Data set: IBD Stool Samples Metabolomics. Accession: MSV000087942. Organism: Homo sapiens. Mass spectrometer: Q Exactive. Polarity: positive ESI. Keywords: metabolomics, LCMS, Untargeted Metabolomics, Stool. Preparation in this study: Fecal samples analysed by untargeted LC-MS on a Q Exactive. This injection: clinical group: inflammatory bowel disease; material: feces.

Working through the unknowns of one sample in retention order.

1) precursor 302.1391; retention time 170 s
| 86.097 | 8 | <C5H12N+>
| 105.070 | 6 | <C8H9+>
| 121.065 | 68 | <C8H9O+>
| 122.068 | 5 |
| 123.044 | 14 | <C7H7O2+>
| 124.076 | 26 | <C7H10NO+>
| 138.092 | 30 | <C8H12NO+>
| 161.060 | 28 | <C10H9O2+>
| 180.102 | 100 | <C10H14NO2+>
| 193.087 | 6 | <C11H13O3+>
| 302.139 | 15 | <C17H20NO4+ (precursor)>
Best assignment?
Tentatively Dihydro-N-Caffeoyltyramine, O=C(CCc1ccc(O)c(O)c1)NCCc1ccc(O)cc1 (C17H19NO4, [M+H]+).
Chance of each structure for C17H19NO4 [M+H]+: Dihydro-N-Caffeoyltyramine, O=C(CCc1ccc(O)c(O)c1)NCCc1ccc(O)cc1: 65% | O=CN1CCC2=C(CCC(=O)C2)C1Cc1ccc(O)c(O)c1: 12% | not listed: 23%

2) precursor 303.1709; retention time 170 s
| 90.977 | 17 |
| 121.065 | 10 | <C8H9O+>
| 124.076 | 20 | <C7H10NO+>
| 133.065 | 6 | <C9H9O+>
| 138.092 | 7 | <C8H12NO+>
| 161.060 | 7 | <C10H9O2+>
| 180.102 | 100 | <C10H14NO2+>
| 181.105 | 10 |
| 188.071 | 6 | <C11H10NO2+>
Annotation?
Best ion formula, uncertain: C17H23N2O3+.

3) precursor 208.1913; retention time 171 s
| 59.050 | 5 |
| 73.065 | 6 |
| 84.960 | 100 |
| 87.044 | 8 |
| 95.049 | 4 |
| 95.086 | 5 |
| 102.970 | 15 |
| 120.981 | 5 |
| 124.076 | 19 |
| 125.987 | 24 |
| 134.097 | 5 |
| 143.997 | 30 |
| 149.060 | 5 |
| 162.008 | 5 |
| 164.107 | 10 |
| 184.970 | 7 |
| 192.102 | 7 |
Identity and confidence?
Best ion formula, uncertain: C10H26NO3+. This spectrum alone may not be enough to confirm it. Some main peaks are unassigned, so the spectrum may be mixed.

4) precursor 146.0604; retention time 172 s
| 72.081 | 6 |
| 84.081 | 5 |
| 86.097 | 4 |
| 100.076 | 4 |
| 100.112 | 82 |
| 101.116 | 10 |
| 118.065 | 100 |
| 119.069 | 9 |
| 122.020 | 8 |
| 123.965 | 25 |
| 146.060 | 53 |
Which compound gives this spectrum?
Ion formula C9H8NO+; adduct and structure open. Possibly formed in the source.

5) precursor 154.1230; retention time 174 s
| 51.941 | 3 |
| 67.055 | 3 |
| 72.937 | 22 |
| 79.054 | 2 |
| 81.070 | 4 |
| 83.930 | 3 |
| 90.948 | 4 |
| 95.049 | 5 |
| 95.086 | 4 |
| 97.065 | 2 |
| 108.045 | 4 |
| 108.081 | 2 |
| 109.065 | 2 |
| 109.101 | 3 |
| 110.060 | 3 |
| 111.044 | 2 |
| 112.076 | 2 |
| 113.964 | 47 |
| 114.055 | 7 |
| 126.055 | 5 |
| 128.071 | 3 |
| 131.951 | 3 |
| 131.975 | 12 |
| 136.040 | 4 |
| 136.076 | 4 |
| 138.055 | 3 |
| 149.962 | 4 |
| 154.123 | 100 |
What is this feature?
Best ion formula, uncertain: C9H16NO+. This scan alone may not settle the call.

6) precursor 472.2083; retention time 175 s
| 86.097 | 13 | <C5H12N+>
| 124.076 | 7 | <C7H10NO+>
| 138.092 | 10 | <C8H12NO+>
| 299.103 | 22 | <C16H15N2O4+>
| 300.106 | 5 |
| 317.113 | 100 | <C16H17N2O5+>
| 318.117 | 14 |
| 335.125 | 8 | <C16H19N2O6+>
Annotation?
Best ion formula, uncertain: C24H30N3O7+.

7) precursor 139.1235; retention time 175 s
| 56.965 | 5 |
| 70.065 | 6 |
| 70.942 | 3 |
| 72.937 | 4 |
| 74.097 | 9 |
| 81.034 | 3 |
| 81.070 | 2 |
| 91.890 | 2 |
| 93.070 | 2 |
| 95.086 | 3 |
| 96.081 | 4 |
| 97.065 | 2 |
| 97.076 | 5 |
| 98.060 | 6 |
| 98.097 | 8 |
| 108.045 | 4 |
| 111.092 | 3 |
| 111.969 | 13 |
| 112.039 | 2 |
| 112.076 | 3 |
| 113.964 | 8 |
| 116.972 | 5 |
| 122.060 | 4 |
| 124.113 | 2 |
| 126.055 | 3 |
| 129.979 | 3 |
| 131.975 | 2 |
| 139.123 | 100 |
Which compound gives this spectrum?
Best ion formula, uncertain: C8H15N2+. This scan alone may not settle the call.

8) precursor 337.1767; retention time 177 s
| 124.076 | 9 | <C7H10NO+>
| 136.076 | 10 | <C8H10NO+>
| 164.071 | 100 | <C9H10NO2+>
| 165.074 | 8 |
| 182.082 | 99 | <C9H12NO3+>
| 182.194 | 4 |
| 183.085 | 6 |
| 190.781 | 5 |
| 204.973 | 4 |
| 207.909 | 4 |
| 276.025 | 5 |
| 305.150 | 4 | <C16H21N2O4+>
What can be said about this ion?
Likely formula C17H24N2O5 ([M+H]+, ion C17H25N2O5+). This scan alone may not settle the call.

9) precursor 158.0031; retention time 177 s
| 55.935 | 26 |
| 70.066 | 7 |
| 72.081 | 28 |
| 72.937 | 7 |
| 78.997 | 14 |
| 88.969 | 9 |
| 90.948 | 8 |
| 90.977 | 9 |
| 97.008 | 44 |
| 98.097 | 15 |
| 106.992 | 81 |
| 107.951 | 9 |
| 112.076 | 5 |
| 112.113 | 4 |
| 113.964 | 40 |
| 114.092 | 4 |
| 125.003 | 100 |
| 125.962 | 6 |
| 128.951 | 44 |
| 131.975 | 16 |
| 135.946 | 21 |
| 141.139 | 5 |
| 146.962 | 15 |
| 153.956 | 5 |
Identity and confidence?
No formula scored well. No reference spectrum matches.

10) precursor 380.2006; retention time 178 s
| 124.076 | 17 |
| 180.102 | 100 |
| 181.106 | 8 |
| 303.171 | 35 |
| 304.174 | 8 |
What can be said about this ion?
Tentative formulas, best first: C19H30N3O3S+ (74% of fragment height). Top candidate: [M+H]+ of C19H29N3O3S. Under C19H30N3O3S+: assigned ions: 303.171 C17H23N2O3+, 180.102 C10H14NO2+, 124.076 C7H10NO+. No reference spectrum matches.

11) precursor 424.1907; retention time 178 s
| 124.076 | 13 | <C7H10NO+>
| 180.102 | 100 | <C10H14NO2+>
| 181.106 | 10 |
| 303.170 | 38 | <C17H23N2O3+>
| 304.174 | 5 |
Best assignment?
Best ion formula, uncertain: C20H30N3O5S+. Another ion of the same compound would help confirm this.

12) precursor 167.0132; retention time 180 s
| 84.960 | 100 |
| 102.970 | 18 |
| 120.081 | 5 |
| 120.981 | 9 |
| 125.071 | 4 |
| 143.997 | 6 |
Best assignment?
Reads as inorganic or metal-containing ion.

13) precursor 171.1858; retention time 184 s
| 72.045 | 5 |
| 72.081 | 13 | <C4H10N+>
| 86.097 | 8 | <C5H12N+>
| 88.953 | 5 |
| 89.071 | 8 |
| 100.112 | 100 | <C6H14N+>
| 101.116 | 6 |
| 113.108 | 24 | <C6H13N2+>
| 128.144 | 5 | <C8H18N+>
| 130.967 | 6 |
| 142.147 | 85 |
| 143.150 | 8 |
| 148.977 | 7 |
| 149.940 | 4 |
| 171.186 | 16 | <C10H23N2+ (precursor)>
Annotation?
Likely formula C10H22N2 ([M+H]+, ion C10H23N2+).
Chance of each structure for C10H22N2 [M+H]+: N,N,N',N'-tetraethylethene-1,2-diamine, CCN(C=CN(CC)CC)CC: 17% | not listed: 83%

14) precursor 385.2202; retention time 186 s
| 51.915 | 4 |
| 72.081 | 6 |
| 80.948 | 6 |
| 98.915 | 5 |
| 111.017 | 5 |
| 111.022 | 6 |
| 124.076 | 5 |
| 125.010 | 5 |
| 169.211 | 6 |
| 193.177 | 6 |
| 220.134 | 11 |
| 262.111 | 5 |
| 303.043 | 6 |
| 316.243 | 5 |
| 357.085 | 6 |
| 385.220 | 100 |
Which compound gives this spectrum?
Best ion formula, uncertain: C18H34NaO7+. Another ion of the same compound would help confirm this.

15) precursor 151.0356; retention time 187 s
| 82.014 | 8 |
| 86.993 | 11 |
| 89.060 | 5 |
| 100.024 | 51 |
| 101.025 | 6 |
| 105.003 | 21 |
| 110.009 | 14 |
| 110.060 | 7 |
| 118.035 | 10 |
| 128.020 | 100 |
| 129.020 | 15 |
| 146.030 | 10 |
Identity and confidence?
Likely magnesium adduct ion: MgC5H7N2O2+.

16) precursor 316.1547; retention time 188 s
| 84.081 | 43 | <C5H10N+>
| 91.889 | 6 |
| 102.092 | 27 | <C5H12NO+>
| 102.094 | 5 |
| 128.071 | 40 | <C6H10NO2+>
| 131.050 | 5 | <C9H7O+>
| 141.070 | 17 | <C11H9+>
| 149.060 | 9 | <C9H9O2+>
| 169.065 | 65 | <C12H9O+>
| 170.068 | 7 |
| 173.060 | 15 | <C11H9O2+>
| 180.102 | 5 | <C10H14NO2+>
| 187.076 | 23 | <C12H11O2+>
| 197.060 | 20 | <C13H9O2+>
| 215.071 | 100 | <C13H11O3+>
| 216.074 | 15 |
| 316.155 | 48 | <C18H22NO4+ (precursor)>
What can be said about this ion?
Likely formula C18H21NO4 ([M+H]+, ion C18H22NO4+).

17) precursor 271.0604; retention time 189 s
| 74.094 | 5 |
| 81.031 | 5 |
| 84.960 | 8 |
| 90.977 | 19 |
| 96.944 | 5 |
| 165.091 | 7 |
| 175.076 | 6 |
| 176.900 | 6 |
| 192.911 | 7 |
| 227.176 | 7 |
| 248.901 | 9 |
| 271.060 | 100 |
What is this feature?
Best ion formula, uncertain: C15H11O5+.

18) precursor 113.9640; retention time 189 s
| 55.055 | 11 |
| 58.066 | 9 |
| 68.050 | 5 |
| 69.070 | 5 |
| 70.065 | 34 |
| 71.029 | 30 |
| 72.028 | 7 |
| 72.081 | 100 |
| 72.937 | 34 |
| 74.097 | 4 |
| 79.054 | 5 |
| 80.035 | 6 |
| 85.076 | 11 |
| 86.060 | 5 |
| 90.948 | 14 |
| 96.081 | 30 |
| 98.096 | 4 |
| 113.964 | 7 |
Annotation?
No formula scored well. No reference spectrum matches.

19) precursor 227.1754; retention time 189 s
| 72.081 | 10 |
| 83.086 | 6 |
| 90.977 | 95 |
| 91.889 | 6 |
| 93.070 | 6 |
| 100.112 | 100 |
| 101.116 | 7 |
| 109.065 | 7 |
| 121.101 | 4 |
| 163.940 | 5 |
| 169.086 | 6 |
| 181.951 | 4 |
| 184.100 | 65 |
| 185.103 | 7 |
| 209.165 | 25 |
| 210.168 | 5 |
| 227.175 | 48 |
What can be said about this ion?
Best ion formula, uncertain: C12H23N2O2+. This scan alone may not settle the call.
